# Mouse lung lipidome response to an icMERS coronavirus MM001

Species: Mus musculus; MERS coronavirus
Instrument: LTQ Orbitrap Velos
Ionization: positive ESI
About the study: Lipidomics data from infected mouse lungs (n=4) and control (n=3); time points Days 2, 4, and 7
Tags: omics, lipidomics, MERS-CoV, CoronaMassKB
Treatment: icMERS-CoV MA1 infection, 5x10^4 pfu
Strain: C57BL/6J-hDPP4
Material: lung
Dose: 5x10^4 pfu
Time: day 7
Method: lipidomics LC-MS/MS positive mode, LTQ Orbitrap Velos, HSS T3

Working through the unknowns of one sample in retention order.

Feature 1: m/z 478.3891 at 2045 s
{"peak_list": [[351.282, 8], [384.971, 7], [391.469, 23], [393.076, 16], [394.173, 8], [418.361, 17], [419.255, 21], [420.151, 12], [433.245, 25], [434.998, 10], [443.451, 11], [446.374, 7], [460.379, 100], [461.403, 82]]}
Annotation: Ion formula probably C29H52NO4+.

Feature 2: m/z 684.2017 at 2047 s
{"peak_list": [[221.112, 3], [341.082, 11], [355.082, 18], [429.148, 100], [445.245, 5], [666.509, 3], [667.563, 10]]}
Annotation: Reads as siloxane background ion. A better scan would help confirm this. (p = 0.93)

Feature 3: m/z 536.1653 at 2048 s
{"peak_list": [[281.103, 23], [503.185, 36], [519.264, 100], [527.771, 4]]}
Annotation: Reads as siloxane background ion. A better scan would help confirm this. (p = 0.93)

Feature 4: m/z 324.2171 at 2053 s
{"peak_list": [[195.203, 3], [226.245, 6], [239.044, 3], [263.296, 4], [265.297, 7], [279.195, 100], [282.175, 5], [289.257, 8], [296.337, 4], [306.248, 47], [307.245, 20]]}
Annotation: Ion formula probably C18H30NO4+. (p = 0.86).
Fragment ions: 279.195 = C17H27O3+ loss of CH3NO

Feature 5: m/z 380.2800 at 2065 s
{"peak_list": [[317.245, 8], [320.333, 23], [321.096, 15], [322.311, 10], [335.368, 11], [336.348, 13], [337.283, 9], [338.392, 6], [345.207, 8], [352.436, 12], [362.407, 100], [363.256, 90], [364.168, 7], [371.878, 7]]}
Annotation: Ion formula probably C22H38NO4+. Much of the strong signal is not assigned to this ion.

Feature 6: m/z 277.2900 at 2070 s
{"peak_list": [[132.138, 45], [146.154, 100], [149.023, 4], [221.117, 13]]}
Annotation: No confident match or formula.

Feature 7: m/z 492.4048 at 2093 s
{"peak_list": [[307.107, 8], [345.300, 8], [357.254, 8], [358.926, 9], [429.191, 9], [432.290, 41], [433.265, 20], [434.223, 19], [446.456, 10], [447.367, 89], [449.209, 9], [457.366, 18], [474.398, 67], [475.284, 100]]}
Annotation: Ion formula probably C30H54NO4+.

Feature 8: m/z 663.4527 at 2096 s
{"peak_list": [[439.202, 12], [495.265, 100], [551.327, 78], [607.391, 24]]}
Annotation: [M+H]+ of C42H63O4P, probably Tris(2,4-di-tert-butylphenyl)phosphate, CC(C)(C)c1ccc(OP(=O)(Oc2ccc(C(C)(C)C)cc2C(C)(C)C)Oc2ccc(C(C)(C)C)cc2C(C)(C)C)c(C(C)(C)C)c1. (p = 0.80).
Ranked candidates for C42H63O4P [M+H]+: Tris(2,4-di-tert-butylphenyl)phosphate, CC(C)(C)c1ccc(OP(=O)(Oc2ccc(C(C)(C)C)cc2C(C)(C)C)Oc2ccc(C(C)(C)C)cc2C(C)(C)C)c(C(C)(C)C)c1 (80%) | tris(3,5-ditert-butylphenyl) phosphate, CC(C)(C)c1cc(OP(=O)(Oc2cc(C(C)(C)C)cc(C(C)(C)C)c2)Oc2cc(C(C)(C)C)cc(C(C)(C)C)c2)cc(C(C)(C)C)c1 (4%) | none of these (16%)
Fragment ions: 439.202 = C26H32O4P+ | 495.265 = C30H40O4P+ | 551.327 = C34H48O4P+ | 607.391 = C38H56O4P+ loss of C4H8

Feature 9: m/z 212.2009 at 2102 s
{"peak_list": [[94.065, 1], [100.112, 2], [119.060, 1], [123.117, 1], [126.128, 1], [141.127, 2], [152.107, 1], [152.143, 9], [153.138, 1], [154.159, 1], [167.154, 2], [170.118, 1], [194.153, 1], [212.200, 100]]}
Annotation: Ion C13H26NO+, likely [M+H]+ of C13H25NO; structure open. (p = 0.71).
Fragment ions: 94.065 = C6H8N+ | 100.112 = C6H14N+ | 123.117 = C9H15+ loss of C4H11NO | 126.128 = C8H16N+ loss of C5H10O | 141.127 = C9H17O+ loss of C4H9N | 152.143 = C10H18N+ loss of C3H8O | 154.159 = C10H20N+ loss of C3H6O | 212.200 = C13H26NO+ (precursor)

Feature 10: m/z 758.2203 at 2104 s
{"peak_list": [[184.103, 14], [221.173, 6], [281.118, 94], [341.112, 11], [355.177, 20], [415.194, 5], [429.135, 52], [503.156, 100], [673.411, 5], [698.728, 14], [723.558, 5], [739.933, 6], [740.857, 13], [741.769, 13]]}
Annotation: Reads as siloxane background ion. A better scan would help confirm this. (p = 0.93)

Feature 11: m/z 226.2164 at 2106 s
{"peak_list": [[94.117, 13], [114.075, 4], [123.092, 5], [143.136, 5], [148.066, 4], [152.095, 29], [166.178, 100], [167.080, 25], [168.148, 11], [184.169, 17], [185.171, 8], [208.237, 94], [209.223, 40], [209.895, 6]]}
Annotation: The ion is C14H28NO+. A better scan would help confirm this. Much of the strong signal is not assigned to this ion.

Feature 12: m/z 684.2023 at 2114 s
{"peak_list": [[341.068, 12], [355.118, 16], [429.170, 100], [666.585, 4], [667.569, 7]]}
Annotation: Reads as siloxane background ion. A better scan would help confirm this. (p = 0.93)

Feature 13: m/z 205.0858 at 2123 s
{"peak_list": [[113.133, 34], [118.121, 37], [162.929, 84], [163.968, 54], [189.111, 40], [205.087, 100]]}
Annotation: Ion formula probably C12H13O3+.

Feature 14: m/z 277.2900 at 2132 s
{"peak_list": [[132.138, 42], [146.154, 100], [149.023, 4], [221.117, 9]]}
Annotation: Unknown.

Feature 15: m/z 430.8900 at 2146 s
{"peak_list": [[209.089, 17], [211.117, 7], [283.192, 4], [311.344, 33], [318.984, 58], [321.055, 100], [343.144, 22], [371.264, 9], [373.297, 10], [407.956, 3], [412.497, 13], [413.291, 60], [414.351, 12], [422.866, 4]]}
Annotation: Reads as inorganic or metal-containing ion. A better scan would help confirm this. (p = 0.76)
